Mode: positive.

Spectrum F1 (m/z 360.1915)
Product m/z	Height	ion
213.1236	100.00	C10H17N2O3+
217.1338	64.40	C13H17N2O+
120.0811	55.03	C8H10N+
245.1287	51.61	C14H17N2O2+
86.0971	32.57	C5H12N+
116.0710	30.05	C5H10NO2+
360.1920	23.35	C19H26N3O4+ (precursor)
201.1234	8.86	C9H17N2O3+
229.1185	7.11	C10H17N2O4+
98.0606	5.10	C5H8NO+
132.1020	4.06	C6H14NO2+
328.1268	3.93
247.1290	3.83
174.1129	3.82
[M+H]+ of C19H25N3O4; probably Phe-Pro-Pro, NC(Cc1ccccc1)C(=O)N1CCCC1C(=O)N1CCCC1C(=O)O or a near isomer. Class: Polypeptides. Confidence 0.76. tR 3.7 min.
Ranked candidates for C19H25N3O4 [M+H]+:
  0.76 Phe-Pro-Pro, NC(Cc1ccccc1)C(=O)N1CCCC1C(=O)N1CCCC1C(=O)O
  0.24 none of these

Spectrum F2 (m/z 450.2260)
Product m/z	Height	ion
396.1923	100.00	C22H26N3O4+
200.1284	72.85	C10H18NO3+
164.1072	42.68	C10H14NO+
96.0450	21.39	C5H6NO+
86.0971	20.53	C5H12N+
188.0708	19.09	C11H10NO2+
283.1079	18.43
210.0920	17.87	C14H12NO+
414.2030	16.28	C22H28N3O5+
209.1287	15.73	C11H17N2O2+
432.2141	14.38	C22H30N3O6+
378.1814	13.06	C22H24N3O3+
450.2217	10.66	C22H32N3O7+ (precursor)
130.0654	10.52	C9H8N+
Likely formula C22H31N3O7 ([M+H]+, ion C22H32N3O7+). Confidence 0.78. tR 3.8 min.

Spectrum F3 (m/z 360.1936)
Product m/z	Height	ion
213.1236	100.00	C10H17N2O3+
217.1338	68.07	C13H17N2O+
120.0812	56.45	C8H10N+
245.1287	49.78	C14H17N2O2+
86.0971	47.90	C5H12N+
116.0710	30.10	C5H10NO2+
360.1915	19.56	C19H26N3O4+ (precursor)
201.1237	12.20	C9H17N2O3+
229.1183	10.28	C10H17N2O4+
174.0764	7.76	C7H12NO4+
247.1290	6.57
183.1131	5.06	C9H15N2O2+
98.0606	4.94	C5H8NO+
128.0710	4.90	C6H10NO2+
[M+H]+ of C19H25N3O4; probably Phe-Pro-Pro, NC(Cc1ccccc1)C(=O)N1CCCC1C(=O)N1CCCC1C(=O)O or a near isomer. Class: Polypeptides. Confidence 0.76. tR 3.7 min.
Ranked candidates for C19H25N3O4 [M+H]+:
  0.76 Phe-Pro-Pro, NC(Cc1ccccc1)C(=O)N1CCCC1C(=O)N1CCCC1C(=O)O
  0.24 none of these

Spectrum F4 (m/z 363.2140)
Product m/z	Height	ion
309.1812	100.00	C16H25N2O4+
186.1127	38.40	C9H16NO3+
150.0916	33.74	C9H12NO+
345.2032	13.98	C16H29N2O6+
152.1072	10.96	C9H14NO+
327.1919	10.06	C16H27N2O5+
168.1021	9.07	C9H14NO2+
263.1756	7.92	C15H23N2O2+
210.1127	7.80
241.1549	7.72	C12H21N2O3+
281.1862	7.35	C15H25N2O3+
231.1705	6.40	C11H23N2O3+
164.1072	4.59	C10H14NO+
86.0971	4.43	C5H12N+
Likely formula C16H30N2O7 ([M+H]+, ion C16H31N2O7+). Confidence 0.76. tR 3.8 min.

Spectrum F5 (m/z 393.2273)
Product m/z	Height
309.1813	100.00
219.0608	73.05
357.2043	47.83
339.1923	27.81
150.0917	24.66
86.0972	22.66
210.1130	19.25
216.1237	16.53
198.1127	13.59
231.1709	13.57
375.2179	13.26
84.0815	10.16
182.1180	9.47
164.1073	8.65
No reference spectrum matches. Formula: undetermined. Mass differences fit H2O to 375.2179. Low-mass fragments fit 164.1073 C10H14NO+, 150.0917 C9H12NO+, 86.0972 C5H12N+, 84.0815 C5H10N+. Often a marker: 86.0972 (leucine or isoleucine immonium); isomers are possible. tR 3.8 min.

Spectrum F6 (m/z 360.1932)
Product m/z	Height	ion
263.1393	100.00	C14H19N2O3+
360.1945	40.65	C19H26N3O4+ (precursor)
213.1237	17.32	C10H17N2O3+
120.0812	14.05	C8H10N+
86.0961	12.55	C5H12N+
217.1339	12.30	C13H17N2O+
128.0710	11.54	C6H10NO2+
201.1236	11.47	C9H17N2O3+
126.0553	9.79	C6H8NO2+
245.1290	8.86	C14H17N2O2+
174.0760	8.67	C7H12NO4+
98.0595	8.43	C5H8NO+
166.0866	7.95	C9H12NO2+
156.0658	7.94	C7H10NO3+
[M+H]+ of C19H25N3O4; probably Pro-Pro-Phe, O=C(O)C(Cc1ccccc1)NC(=O)C1CCCN1C(=O)C1CCCN1 or a near isomer. Class: Polypeptides. Confidence 0.75. tR 3.8 min.
Ranked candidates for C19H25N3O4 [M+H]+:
  0.75 Pro-Pro-Phe, O=C(O)C(Cc1ccccc1)NC(=O)C1CCCN1C(=O)C1CCCN1
  0.25 none of these

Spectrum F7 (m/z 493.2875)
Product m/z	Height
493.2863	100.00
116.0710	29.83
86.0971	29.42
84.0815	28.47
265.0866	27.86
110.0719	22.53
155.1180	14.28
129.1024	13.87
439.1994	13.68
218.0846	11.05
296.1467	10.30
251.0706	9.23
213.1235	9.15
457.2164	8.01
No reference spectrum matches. Formula candidates: C21H41N4O9+ 0.09. Low-mass fragments fit 155.1180 C8H15N2O+, 129.1024 C6H13N2O+, 116.0710 C5H10NO2+, 86.0971 C5H12N+, 84.0815 C5H10N+. Often a marker: 86.0971 (leucine or isoleucine immonium), 84.0815 (lysine or pipecolate immonium); isomers are possible. tR 3.7 min.

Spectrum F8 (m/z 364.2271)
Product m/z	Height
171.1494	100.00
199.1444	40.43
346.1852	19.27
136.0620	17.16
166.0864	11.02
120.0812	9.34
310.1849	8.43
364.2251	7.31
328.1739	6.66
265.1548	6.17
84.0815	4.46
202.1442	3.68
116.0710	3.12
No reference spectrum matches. Formula: undetermined. Low-mass fragments fit 136.0620 C5H6N5+, 120.0812 C8H10N+. Often a marker: 136.0620 (protonated adenine); isomers are possible. tR 3.9 min.

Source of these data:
Sample origin: Mus musculus
Acquired on: Q Exactive
Preparation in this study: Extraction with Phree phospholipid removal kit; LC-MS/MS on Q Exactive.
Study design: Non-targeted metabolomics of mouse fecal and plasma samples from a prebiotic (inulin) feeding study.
Run details: extract: Phree phospholipid removal kit; material: feces; treatment: inulin prebiotic
Data set: Plasma and Fecal Samples
